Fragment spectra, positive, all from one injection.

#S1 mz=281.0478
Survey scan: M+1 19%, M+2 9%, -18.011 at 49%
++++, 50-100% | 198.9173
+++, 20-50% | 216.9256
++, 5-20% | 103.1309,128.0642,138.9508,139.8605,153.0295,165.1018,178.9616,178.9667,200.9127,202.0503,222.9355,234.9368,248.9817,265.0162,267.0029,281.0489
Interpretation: Low-mass fragments fit 153.0295 C6H5N2O3+. Formula: undetermined. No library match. Retention 782 s. Energy setting: 15.

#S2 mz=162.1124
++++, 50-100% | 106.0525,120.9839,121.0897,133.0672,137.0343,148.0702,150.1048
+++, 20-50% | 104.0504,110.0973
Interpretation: Tentative composition C7H16NO3+. A better scan would help confirm this. Some main peaks are unassigned, so the spectrum may be mixed. The spectrum may be mixed. Retention 791 s. Energy setting: 15.

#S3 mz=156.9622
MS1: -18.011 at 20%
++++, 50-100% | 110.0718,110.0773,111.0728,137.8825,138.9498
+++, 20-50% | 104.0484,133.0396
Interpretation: Tentative composition C2H5O4S2+. A better scan would help confirm this. Some main peaks are unassigned, so the spectrum may be mixed. Retention 795 s. Energy setting: 15.

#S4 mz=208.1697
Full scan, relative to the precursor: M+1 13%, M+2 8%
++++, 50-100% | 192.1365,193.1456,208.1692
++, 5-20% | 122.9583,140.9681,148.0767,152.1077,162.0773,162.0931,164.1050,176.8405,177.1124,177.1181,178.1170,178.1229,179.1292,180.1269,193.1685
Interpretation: Tentative composition C13H22NO+. Retention 799 s. Energy setting: 15.

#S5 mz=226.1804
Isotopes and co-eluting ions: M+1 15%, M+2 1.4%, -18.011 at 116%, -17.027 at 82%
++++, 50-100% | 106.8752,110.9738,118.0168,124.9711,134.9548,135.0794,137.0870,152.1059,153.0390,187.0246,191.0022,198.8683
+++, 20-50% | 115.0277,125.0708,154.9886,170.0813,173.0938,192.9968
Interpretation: Tentative composition C13H24NO2+. A better scan would help confirm this. Some main peaks are unassigned, so the spectrum may be mixed. Retention 805 s. Energy setting: 15.

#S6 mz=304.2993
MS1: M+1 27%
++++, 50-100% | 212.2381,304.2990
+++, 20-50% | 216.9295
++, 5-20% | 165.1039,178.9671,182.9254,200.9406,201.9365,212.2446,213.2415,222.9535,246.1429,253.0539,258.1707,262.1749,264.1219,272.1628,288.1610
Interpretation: [M]+ of C21H38N; a weak lead is Benzododecinium, CCCCCCCCCCCC[N+](C)(C)Cc1ccccc1 or something close to it. Some main peaks are unassigned, so the spectrum may be mixed. Retention 811 s. Energy setting: 15.

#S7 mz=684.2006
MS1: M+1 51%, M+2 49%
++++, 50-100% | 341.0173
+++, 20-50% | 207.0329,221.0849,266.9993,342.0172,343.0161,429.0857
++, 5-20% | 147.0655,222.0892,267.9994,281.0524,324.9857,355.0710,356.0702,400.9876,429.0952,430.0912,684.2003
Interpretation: Likely siloxane background ion. Retention 830 s. Energy setting: 15.

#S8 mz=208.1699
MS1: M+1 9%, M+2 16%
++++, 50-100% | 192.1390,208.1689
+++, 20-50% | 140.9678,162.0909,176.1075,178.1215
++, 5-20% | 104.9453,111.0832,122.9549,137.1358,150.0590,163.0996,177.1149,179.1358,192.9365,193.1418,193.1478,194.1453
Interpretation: Tentative composition C13H22NO+. Retention 832 s. Energy setting: 15.

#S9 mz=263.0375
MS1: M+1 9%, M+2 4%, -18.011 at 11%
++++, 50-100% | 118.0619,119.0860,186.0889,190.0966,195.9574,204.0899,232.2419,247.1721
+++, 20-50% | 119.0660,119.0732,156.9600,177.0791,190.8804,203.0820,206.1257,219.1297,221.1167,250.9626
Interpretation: Formula: undetermined. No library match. Retention 832 s. Energy setting: 15.

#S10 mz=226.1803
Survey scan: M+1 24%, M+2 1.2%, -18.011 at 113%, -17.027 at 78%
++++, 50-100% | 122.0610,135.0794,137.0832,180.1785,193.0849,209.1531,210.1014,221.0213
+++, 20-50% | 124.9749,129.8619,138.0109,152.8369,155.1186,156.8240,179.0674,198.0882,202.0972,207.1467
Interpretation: Tentative composition C13H24NO2+. Some main peaks are unassigned, so the spectrum may be mixed. Retention 838 s. Energy setting: 15.

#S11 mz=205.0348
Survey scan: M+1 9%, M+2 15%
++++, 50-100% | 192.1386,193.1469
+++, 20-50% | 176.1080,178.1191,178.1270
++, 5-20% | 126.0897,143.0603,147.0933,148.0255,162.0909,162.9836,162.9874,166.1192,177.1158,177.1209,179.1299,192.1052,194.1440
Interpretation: Formula: undetermined. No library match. Retention 839 s. Energy setting: 15.

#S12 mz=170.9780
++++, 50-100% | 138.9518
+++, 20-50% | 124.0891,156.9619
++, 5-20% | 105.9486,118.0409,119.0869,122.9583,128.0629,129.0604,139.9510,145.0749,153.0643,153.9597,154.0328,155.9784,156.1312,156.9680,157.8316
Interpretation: Likely inorganic or metal-containing ion. A better scan would help confirm this. The spectrum may be mixed. Retention 840 s. Energy setting: 15.

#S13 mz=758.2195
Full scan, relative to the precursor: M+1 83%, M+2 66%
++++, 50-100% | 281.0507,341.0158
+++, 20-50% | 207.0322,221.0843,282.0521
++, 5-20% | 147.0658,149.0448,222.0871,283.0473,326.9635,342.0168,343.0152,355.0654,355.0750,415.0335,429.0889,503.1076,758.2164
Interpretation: Likely siloxane background ion. Retention 842 s. Energy setting: 15.

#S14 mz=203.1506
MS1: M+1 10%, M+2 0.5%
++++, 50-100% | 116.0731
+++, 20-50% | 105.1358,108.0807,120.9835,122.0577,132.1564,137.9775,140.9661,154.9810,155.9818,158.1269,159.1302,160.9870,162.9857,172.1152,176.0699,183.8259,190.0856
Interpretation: Low-mass fragments fit 108.0807 C7H10N+. Formula: undetermined. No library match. Retention 858 s. Energy setting: 15.

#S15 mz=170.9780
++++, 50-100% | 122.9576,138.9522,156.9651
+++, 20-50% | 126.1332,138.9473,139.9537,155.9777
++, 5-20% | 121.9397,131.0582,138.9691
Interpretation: Likely inorganic or metal-containing ion. A better scan would help confirm this. The spectrum may be mixed. Retention 873 s. Energy setting: 15.

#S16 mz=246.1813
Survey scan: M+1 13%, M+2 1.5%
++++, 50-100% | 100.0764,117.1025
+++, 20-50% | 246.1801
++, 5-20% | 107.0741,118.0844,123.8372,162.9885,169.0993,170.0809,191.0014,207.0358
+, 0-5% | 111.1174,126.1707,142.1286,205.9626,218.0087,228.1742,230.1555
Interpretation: Low-mass fragments fit 117.1025 C5H13N2O+, 100.0764 C5H10NO+. Tentative formulas, best first: C11H24N3O3+ (38% of fragment height). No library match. Retention 875 s. Energy setting: 15.

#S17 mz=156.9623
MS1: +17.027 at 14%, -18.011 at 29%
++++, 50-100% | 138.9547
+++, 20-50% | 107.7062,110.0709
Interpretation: Tentative composition C2H5O4S2+. A better scan would help confirm this. Retention 877 s. Energy setting: 15.

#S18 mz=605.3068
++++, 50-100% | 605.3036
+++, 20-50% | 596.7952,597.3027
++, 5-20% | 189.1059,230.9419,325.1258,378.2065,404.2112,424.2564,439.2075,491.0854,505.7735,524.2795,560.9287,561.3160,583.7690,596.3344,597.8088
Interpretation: Likely multiply charged ion. This ion alone may not settle the call. The spectrum may be mixed. Retention 888 s. Energy setting: 15.

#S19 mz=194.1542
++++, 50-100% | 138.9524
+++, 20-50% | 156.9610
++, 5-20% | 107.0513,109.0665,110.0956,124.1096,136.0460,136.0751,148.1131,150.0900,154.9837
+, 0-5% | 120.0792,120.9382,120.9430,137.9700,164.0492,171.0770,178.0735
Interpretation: Low-mass fragments fit 148.1131 C10H14N+. Formula: undetermined. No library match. The spectrum may be mixed. Retention 888 s. Energy setting: 15.

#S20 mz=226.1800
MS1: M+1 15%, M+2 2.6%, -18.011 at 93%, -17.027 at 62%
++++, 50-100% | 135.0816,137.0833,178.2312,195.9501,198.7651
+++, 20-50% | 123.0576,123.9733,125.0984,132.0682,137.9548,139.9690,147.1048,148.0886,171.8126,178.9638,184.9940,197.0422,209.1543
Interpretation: Tentative composition C13H24NO2+. Some main peaks are unassigned, so the spectrum may be mixed. Retention 903 s. Energy setting: 15.

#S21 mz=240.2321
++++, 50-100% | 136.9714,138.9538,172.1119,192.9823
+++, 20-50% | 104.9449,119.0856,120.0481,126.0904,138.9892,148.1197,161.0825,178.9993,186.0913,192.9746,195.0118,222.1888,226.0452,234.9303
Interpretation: Formula: undetermined. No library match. The spectrum may be mixed. Retention 904 s. Energy setting: 15.

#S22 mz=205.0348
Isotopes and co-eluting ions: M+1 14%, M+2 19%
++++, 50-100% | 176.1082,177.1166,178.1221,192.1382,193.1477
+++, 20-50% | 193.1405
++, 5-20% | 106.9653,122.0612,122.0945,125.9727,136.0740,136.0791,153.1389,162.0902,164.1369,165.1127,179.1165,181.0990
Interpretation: Formula: undetermined. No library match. Retention 908 s. Energy setting: 15.

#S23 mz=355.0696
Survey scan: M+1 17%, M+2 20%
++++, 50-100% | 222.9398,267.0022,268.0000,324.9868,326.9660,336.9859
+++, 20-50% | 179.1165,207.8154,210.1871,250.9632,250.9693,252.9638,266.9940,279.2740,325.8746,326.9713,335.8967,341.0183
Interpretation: Formula: undetermined. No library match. Retention 918 s. Energy setting: 15.

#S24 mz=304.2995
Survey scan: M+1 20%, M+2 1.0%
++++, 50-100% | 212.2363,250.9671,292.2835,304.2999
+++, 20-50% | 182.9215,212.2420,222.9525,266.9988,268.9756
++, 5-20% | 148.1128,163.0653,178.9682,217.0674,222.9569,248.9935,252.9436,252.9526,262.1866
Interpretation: Tentative composition C21H38N+. Some main peaks are unassigned, so the spectrum may be mixed. Retention 923 s. Energy setting: 15.

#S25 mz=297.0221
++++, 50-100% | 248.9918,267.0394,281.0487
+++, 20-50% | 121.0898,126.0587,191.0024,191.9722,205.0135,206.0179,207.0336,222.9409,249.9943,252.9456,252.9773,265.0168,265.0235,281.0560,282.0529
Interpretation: Formula: undetermined. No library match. The spectrum may be mixed. Retention 924 s. Energy setting: 15.

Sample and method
Acquired on: Waters SYNAPT G2-S
